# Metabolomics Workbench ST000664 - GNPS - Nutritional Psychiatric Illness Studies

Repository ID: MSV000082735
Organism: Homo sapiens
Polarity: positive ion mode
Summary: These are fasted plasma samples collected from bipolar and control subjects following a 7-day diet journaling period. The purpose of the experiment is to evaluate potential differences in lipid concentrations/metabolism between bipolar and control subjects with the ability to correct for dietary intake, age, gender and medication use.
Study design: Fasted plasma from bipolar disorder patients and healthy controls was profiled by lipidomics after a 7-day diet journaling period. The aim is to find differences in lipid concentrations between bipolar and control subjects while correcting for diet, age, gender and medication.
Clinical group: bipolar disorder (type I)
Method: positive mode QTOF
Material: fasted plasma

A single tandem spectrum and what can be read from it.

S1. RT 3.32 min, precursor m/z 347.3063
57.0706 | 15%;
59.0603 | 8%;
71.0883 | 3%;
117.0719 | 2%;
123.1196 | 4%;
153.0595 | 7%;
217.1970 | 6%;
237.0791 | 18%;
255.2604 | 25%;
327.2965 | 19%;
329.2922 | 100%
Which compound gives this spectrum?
Best ion formula, uncertain: C20H44O2P+. A better scan would help confirm this.
